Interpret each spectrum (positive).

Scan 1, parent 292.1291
247.1076; 339 "C13H15N2O3+ (loss of CH3NO)" | 245.0920; 139 "C13H13N2O3+ (loss of CH5NO)" | 160.0760; 170 "C10H10NO+ (loss of C4H8N2O3)" | 158.0614; 125 | 143.1192; 113 | 136.0758; 999 "C8H10NO+ (loss of C6H8N2O3)" | 132.0444; 125 "C8H6NO+ (loss of C6H12N2O3)" | 116.0705; 112 "C5H10NO2+ (loss of C9H8N2O2)" | 107.0497; 572 "C7H7O+ (loss of C7H11N3O3)" | 100.0381; 119 | 91.0552; 258 "C7H7+" | 84.0803; 112 "C5H10N+" | 84.0431; 406 | 72.0794; 130
Annotation?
Ion C14H18N3O4+, likely [M+H]+ of C14H17N3O4; structure open. Class: Carboxylic acids and derivatives. Estimated probability 0.71. Elutes at 4.4 min.

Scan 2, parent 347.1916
217.0829; 208 "C8H13N2O5+ (loss of C6H14N2O)" | 216.0979; 192 "C8H14N3O4+ (loss of C6H13NO2)" | 203.1062; 91 | 199.0711; 121 "C8H11N2O4+ (loss of C6H16N2O2)" | 183.1131; 85 "C9H15N2O2+ (loss of C5H12N2O4)" | 173.1302; 99 | 137.0431; 83 | 87.0537; 142 | 86.0957; 999 "C5H12N+" | 84.0455; 197 | 82.0092; 78 | 74.0597; 177 "C3H8NO+" | 70.0283; 113 "C3H4NO+" | 69.0691; 96 "C5H9+"
Identity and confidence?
Ion formula probably C14H27N4O6+. Estimated probability 0.59. Elutes at 4.2 min.
Chance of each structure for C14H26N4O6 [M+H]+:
Leu-Asn-Thr, CC(C)CC(N)C(=O)NC(CC(N)=O)C(=O)NC(C(=O)O)C(C)O: 0.10
Ile-Ser-Gln, CCC(C)C(N)C(=O)NC(CO)C(=O)NC(CCC(N)=O)C(=O)O: 0.07
Leu-Gln-Ser, CC(C)CC(N)C(=O)NC(CCC(N)=O)C(=O)NC(CO)C(=O)O: 0.06
Ile-Asn-Thr, CCC(C)C(N)C(=O)NC(CC(N)=O)C(=O)NC(C(=O)O)C(C)O: 0.06
none of these: 0.71

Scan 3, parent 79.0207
79.0208; 304 "C2H7OS+ precursor" | 63.9972; 999 | 62.9892; 102 "CH3OS+ (loss of CH4)" | 61.0101; 129 "C2H5S+ (loss of H2O)" | 46.9937; 69
Which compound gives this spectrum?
[M+H]+ of C2H6OS, probably Dimethyl sulfoxide, C[S+](C)[O-]. Estimated probability 0.78. Elutes at 4.4 min.
Chance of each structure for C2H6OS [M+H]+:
Dimethyl sulfoxide, C[S+](C)[O-]: 0.78
none of these: 0.22

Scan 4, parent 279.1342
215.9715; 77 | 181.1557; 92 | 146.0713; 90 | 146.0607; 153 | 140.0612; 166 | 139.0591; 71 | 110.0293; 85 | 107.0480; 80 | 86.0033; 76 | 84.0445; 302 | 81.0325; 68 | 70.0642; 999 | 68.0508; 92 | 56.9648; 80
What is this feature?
Fragments with one fitting formula: 146.0713 C8H8N3+, 84.0445 C4H6NO+. Elutes at 4.2 min.

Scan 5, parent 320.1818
174.1309; 158 | 173.1287; 999 "C8H17N2O2+ (loss of C5H9NO4)" | 172.1162; 45 | 144.1203; 44 | 130.0502; 54 "C5H8NO3+ (loss of C8H18N2O3)" | 128.1068; 61 "C7H14NO+ (loss of C6H12N2O5)" | 120.0652; 45 "C4H10NO3+" | 102.0559; 53 "C4H8NO2+" | 87.1021; 90 | 86.0959; 723 "C5H12N+" | 70.0646; 50 "C4H8N+" | 69.0690; 120 "C5H9+" | 60.0446; 141 "C2H6NO+"
What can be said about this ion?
Ion C13H26N3O6+, likely [M+H]+ of C13H25N3O6; structure open. Estimated probability 0.95. Elutes at 4.3 min.
Chance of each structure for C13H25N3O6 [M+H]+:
Ser-Ile-Thr, CCC(C)C(NC(=O)C(N)CO)C(=O)NC(C(=O)O)C(C)O: 0.30
Ser-Leu-Thr, CC(C)CC(NC(=O)C(N)CO)C(=O)NC(C(=O)O)C(C)O: 0.07
none of these: 0.63

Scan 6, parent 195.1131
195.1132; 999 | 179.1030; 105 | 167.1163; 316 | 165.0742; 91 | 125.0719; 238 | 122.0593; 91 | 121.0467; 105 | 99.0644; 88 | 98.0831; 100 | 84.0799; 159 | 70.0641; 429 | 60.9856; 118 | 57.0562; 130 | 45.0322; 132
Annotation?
Ion formula probably C10H15N2O2+. Elutes at 4.3 min.

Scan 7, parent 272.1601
215.1394; 331 "C10H19N2O3+ (loss of C2H3NO)" | 155.0815; 353 "C7H11N2O2+ (loss of C5H11NO2)" | 128.0902; 50 | 127.0869; 999 "C6H11N2O+ (loss of C6H11NO3)" | 70.0645; 948 "C4H8N+"
Best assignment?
[M+H]+ of C12H21N3O4; a weak lead is Gly-Pro-Val, CC(C)C(NC(=O)C1CCCN1C(=O)CN)C(=O)O or something close to it. Estimated probability 0.68. Elutes at 4.4 min.
Chance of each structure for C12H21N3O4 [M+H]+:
Gly-Pro-Val, CC(C)C(NC(=O)C1CCCN1C(=O)CN)C(=O)O: 0.68
none of these: 0.32

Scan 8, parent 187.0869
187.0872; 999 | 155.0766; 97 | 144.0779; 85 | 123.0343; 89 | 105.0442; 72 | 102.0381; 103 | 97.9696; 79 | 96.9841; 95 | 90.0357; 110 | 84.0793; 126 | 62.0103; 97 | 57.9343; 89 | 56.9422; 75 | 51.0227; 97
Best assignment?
Composition C11H11N2O+; not identified further. This scan alone may not settle the call. Elutes at 4.3 min.

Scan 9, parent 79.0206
79.0206; 499 "C2H7OS+ precursor" | 63.9971; 999 | 62.9891; 43 "CH3OS+ (loss of CH4)" | 62.0177; 57 | 61.0097; 126 "C2H5S+ (loss of H2O)" | 46.9942; 95 "CH3S+ (loss of CH4O)"
Identity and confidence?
[M+H]+ of C2H6OS, probably Dimethyl sulfoxide, C[S+](C)[O-]. Estimated probability 0.78. Elutes at 4.4 min.
Chance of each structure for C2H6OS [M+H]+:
Dimethyl sulfoxide, C[S+](C)[O-]: 0.78
none of these: 0.22

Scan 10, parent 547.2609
273.1618; 78 | 272.1606; 999 "C12H22N3O4+" | 254.1654; 42 "C16H20N3+" | 215.1390; 215 "C10H19N2O3+" | 156.0865; 56 | 155.0819; 611 "C7H11N2O2+" | 128.0883; 47 | 127.0869; 330 "C6H11N2O+" | 102.0556; 47 "C4H8NO2+" | 84.0442; 59 "C4H6NO+" | 72.0808; 67 "C4H10N+" | 70.0644; 655 "C4H8N+"
Annotation?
Ion formula probably C23H39N4O11+. Estimated probability 0.68. Elutes at 4.2 min.

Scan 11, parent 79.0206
79.0205; 488 "C2H7OS+ precursor" | 63.9971; 999 | 62.9893; 45 "CH3OS+ (loss of CH4)" | 62.0174; 83 | 61.0103; 133 "C2H5S+ (loss of H2O)" | 48.9732; 57 | 46.9939; 40
Annotation?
[M+H]+ of C2H6OS, probably Dimethyl sulfoxide, C[S+](C)[O-]. Estimated probability 0.78. Elutes at 4.2 min.
Chance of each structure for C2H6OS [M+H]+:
Dimethyl sulfoxide, C[S+](C)[O-]: 0.78
none of these: 0.22

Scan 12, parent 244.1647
181.0972; 999 "C9H13N2O2+ (loss of C2H9NO)" | 166.0857; 265 "C9H12NO2+ (loss of C2H10N2O)" | 159.0963; 85 | 130.0504; 83 "C5H8NO3+ (loss of C6H14N2)" | 129.1012; 137 | 125.0712; 324 "C6H9N2O+ (loss of C5H13NO2)" | 121.0646; 135 "C8H9O+ (loss of C3H13N3O2)" | 120.0814; 487 "C8H10N+ (loss of C3H12N2O3)" | 86.0984; 194 | 84.0822; 121 | 84.0439; 114 "C4H6NO+ (loss of C7H16N2O2)" | 82.0630; 90 | 70.0648; 400 "C4H8N+ (loss of C7H14N2O3)" | 60.0553; 78
Which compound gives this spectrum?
Ion formula probably C11H22N3O3+. This ion alone may not settle the call. Estimated probability 0.77. Elutes at 4.2 min.

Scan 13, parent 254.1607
254.1610; 417 "C11H20N5O2+ precursor" | 196.1163; 104 | 195.1130; 999 "C10H15N2O2+ (loss of CH5N3)" | 194.1292; 74 "C10H16N3O+ (loss of CH4N2O)" | 167.1181; 51 "C9H15N2O+ (loss of C2H5N3O)" | 125.0712; 54 "C6H9N2O+ (loss of C5H11N3O)" | 98.0604; 42 "C5H8NO+ (loss of C6H12N4O)" | 70.0643; 126 "C4H8N+ (loss of C7H12N4O2)"
What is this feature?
[M+H]+ of C11H19N5O2; a weak lead is Verpacamide A, NC(N)=NCCCC1NC(=O)C2CCCN2C1=O or something close to it. Class: Carboxylic acids and derivatives. Estimated probability 0.60. Elutes at 4.3 min.
Chance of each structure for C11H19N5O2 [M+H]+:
Verpacamide A, NC(N)=NCCCC1NC(=O)C2CCCN2C1=O: 0.60
none of these: 0.40

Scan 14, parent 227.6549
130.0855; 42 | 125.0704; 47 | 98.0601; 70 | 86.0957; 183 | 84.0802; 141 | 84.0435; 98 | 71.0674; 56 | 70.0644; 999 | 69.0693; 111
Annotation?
Unknown. Elutes at 4.2 min.

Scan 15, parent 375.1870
298.0840; 101 | 264.0970; 97 "C12H14N3O4+ (loss of C3H13NO3)" | 262.1068; 129 "C14H16NO4+ (loss of CH11N3O3)" | 245.0768; 186 "C9H13N2O6+ (loss of C6H14N2O)" | 229.1357; 86 | 228.1336; 182 "C10H18N3O3+ (loss of C5H9NO4)" | 203.0659; 85 "C7H11N2O5+ (loss of C8H16N2O2)" | 200.1369; 92 | 148.0597; 111 "C5H10NO4+" | 147.0788; 104 "C8H9N3+•" | 136.0396; 238 "C7H6NO2+" | 86.0958; 999 "C5H12N+" | 84.0443; 103 "C4H6NO+" | 72.0795; 130
What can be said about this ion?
Ion formula probably C15H27N4O7+. Estimated probability 0.58. Elutes at 4.3 min.
Chance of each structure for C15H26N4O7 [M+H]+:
Leu-Asp-Gln, CC(C)CC(N)C(=O)NC(CC(=O)O)C(=O)NC(CCC(N)=O)C(=O)O: 0.11
Leu-Asn-Glu, CC(C)CC(N)C(=O)NC(CC(N)=O)C(=O)NC(CCC(=O)O)C(=O)O: 0.08
Ile-Asn-Glu, CCC(C)C(N)C(=O)NC(CC(N)=O)C(=O)NC(CCC(=O)O)C(=O)O: 0.06
Asn-Ile-Glu, CCC(C)C(NC(=O)C(N)CC(N)=O)C(=O)NC(CCC(=O)O)C(=O)O: 0.06
Ile-Asp-Gln, CCC(C)C(N)C(=O)NC(CC(=O)O)C(=O)NC(CCC(N)=O)C(=O)O: 0.06
none of these: 0.63

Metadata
Sample origin: Pseudomonas aeruginosa
Instrument: timsTOF Pro
Method: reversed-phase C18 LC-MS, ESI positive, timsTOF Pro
Extract: methanol
Time: grown to OD600 about 2
Material: bacterial cell pellet
Strain: isolate ZG316717
Medium: LB medium
Data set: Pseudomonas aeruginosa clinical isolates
Tags: Pseudomonas aeruginosa
MassIVE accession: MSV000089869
